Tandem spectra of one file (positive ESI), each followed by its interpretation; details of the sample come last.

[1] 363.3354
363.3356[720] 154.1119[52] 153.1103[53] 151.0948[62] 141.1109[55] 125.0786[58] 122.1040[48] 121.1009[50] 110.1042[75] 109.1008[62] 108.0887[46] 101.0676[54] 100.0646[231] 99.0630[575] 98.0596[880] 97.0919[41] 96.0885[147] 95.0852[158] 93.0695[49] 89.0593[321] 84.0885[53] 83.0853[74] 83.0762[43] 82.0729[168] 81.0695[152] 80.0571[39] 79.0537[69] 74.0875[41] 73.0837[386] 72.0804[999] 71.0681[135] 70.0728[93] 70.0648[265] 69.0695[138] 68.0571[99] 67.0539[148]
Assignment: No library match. No confident formula. By mass alone: 98.0596 C5H8NO+, 95.0852 C7H11+, 89.0593 C4H9O2+, 81.0695 C6H9+, 72.0804 C4H10N+, 70.0648 C4H8N+, 69.0695 C5H9+, 67.0539 C5H7+. Commonly read as 89.0593 (polyethylene glycol unit), 70.0648 (proline immonium), though other structures fit. Retention 1003 s.

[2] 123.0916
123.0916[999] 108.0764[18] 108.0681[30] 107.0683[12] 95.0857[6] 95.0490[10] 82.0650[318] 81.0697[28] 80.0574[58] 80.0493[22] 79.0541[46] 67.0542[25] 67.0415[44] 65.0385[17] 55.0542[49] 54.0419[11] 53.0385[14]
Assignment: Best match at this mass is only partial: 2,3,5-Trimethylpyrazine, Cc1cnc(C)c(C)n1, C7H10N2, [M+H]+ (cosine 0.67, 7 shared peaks). Candidate ion formulas, none certain: C7H11N2+, score 0.82. Top candidate: [M+H]+ of C7H10N2. By mass alone: 82.0650 C5H8N+, 81.0697 C6H9+, 80.0493 C5H6N+, 79.0541 C6H7+, 67.0542 C5H7+, 65.0385 C5H5+, 55.0542 C4H7+. Retention 1004 s.

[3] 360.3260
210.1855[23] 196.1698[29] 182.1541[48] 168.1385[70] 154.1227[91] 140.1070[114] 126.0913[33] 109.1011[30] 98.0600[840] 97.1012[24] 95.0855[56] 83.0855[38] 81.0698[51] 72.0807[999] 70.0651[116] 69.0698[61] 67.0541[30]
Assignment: Tentatively the lipid FA 20:3 amide of pyrrolidine (C24H41NO, [M+H]+). (p = 0.72). Retention 1004 s.

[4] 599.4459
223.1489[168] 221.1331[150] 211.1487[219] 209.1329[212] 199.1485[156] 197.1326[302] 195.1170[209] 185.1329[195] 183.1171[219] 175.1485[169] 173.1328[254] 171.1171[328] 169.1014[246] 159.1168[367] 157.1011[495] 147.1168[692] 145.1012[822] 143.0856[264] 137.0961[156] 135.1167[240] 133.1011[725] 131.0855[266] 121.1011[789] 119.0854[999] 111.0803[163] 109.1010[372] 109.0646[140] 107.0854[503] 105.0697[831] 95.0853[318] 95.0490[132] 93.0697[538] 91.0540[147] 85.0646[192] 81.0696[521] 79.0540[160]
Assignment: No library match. Candidate ion formulas, none certain: C41H59O3+, score 0.84; C33H63N2O5S+, score 0.09. Top candidate: [M+H]+ of C41H58O3. By mass alone: 147.1168 C11H15+, 145.1012 C11H13+, 133.1011 C10H13+, 121.1011 C9H13+, 119.0854 C9H11+, 105.0697 C8H9+, 93.0697 C7H9+, 81.0696 C6H9+. Retention 1009 s.

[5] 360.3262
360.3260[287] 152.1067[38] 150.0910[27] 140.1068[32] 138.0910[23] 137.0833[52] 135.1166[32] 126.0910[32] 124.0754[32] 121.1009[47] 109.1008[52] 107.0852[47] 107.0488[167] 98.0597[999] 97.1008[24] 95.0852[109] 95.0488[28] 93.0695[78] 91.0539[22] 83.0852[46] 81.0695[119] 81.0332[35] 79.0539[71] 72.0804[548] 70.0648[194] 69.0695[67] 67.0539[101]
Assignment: Tentatively the lipid FA 20:3 amide of pyrrolidine (C24H41NO, [M+H]+). (p = 0.72). Retention 1011 s.

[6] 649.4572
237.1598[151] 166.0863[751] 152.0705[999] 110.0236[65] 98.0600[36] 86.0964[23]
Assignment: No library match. Candidate ion formulas, none certain: C40H61N2O5+, score 0.13; C33H66N2O8P+, score 0.10. By mass alone: 152.0705 C8H10NO2+, 110.0236 C5H4NO2+. Retention 1011 s.

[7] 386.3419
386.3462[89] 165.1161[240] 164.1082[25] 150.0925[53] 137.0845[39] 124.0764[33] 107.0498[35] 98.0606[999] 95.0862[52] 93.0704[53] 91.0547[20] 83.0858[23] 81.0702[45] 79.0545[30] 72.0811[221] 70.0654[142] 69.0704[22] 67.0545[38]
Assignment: Tentatively the lipid FA 22:4 amide of pyrrolidine (C26H43NO, [M+H]+). (p = 0.60). Retention 1011 s.

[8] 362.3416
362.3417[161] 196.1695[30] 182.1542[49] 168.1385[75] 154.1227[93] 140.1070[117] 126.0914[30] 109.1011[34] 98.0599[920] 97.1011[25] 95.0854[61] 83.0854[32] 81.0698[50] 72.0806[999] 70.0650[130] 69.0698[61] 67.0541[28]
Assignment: Tentatively the lipid FA 20:2 amide of pyrrolidine (C24H43NO, [M+H]+). (p = 0.68). Retention 1012 s.

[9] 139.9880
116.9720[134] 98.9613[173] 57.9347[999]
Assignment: Reads as inorganic or metal-containing ion. (p = 0.80). Retention 1012 s.

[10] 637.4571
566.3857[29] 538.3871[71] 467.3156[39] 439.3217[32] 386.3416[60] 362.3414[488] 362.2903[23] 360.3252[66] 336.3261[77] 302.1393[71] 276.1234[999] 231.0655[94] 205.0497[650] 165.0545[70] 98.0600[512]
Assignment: Tentative composition C39H61N2O5+. A better scan would help confirm this. (p = 0.78). Retention 1013 s.

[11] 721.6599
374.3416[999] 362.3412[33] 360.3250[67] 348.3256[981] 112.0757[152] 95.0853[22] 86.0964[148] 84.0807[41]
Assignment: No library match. Candidate ion formulas, none certain: C48H85N2O2+, score 0.66. By mass alone: 112.0757 C6H10NO+, 86.0964 C5H12N+. Retention 1014 s.

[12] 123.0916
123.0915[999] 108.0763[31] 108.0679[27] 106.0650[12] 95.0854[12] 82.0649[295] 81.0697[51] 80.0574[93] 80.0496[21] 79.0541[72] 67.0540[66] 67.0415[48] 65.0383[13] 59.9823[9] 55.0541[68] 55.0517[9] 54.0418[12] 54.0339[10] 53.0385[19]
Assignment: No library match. No confident formula. By mass alone: 82.0649 C5H8N+, 81.0697 C6H9+, 80.0496 C5H6N+, 79.0541 C6H7+, 67.0540 C5H7+, 55.0541 C4H7+, 53.0385 C4H5+. Retention 1016 s.

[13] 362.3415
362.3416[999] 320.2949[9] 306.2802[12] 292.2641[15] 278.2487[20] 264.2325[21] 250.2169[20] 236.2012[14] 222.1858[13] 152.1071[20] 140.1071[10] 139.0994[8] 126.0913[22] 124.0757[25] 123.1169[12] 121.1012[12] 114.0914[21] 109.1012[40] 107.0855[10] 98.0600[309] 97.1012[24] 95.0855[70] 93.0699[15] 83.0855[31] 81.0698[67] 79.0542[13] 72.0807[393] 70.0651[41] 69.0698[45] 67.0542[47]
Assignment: Tentatively the lipid FA 20:2 amide of pyrrolidine (C24H43NO, [M+H]+). (p = 0.67). Retention 1017 s.

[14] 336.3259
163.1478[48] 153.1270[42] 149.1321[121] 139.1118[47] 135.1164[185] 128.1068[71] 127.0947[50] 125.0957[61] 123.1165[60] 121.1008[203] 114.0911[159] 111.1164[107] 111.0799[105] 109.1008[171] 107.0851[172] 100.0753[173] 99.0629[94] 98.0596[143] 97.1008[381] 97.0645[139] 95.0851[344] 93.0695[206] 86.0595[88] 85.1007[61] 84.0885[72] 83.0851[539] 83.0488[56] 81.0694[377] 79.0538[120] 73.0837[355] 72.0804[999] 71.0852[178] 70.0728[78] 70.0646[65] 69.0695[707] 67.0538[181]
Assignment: The ion is C22H42NO+. Class: Pyrrolidines. A better scan would help confirm this. (p = 0.92). Retention 1017 s.

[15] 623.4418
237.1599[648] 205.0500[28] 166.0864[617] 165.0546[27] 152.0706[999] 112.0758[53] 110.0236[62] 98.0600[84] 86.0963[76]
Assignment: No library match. Candidate ion formulas, none certain: C38H59N2O5+, score 0.47. By mass alone: 166.0864 C9H12NO2+, 152.0706 C8H10NO2+, 112.0758 C6H10NO+, 110.0236 C5H4NO2+, 98.0600 C5H8NO+, 86.0963 C5H12N+. Retention 1018 s.

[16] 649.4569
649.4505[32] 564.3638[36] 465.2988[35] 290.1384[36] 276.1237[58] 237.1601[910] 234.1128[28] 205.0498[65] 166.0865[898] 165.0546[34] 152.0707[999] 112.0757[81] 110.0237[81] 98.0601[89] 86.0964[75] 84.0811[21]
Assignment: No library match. Candidate ion formulas, none certain: C33H66N2O8P+, score 0.08. By mass alone: 166.0865 C9H12NO2+, 152.0707 C8H10NO2+, 112.0757 C6H10NO+, 110.0237 C5H4NO2+, 98.0601 C5H8NO+, 86.0964 C5H12N+. Retention 1018 s.

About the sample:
Sample origin: Piper
Instrument: Orbitrap ID-X
Preparation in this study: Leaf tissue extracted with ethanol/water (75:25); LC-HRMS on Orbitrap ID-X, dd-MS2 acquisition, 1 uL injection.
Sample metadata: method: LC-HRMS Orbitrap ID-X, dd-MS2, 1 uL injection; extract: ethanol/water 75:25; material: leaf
Data set: Piper Plants LC-HRMS Screening
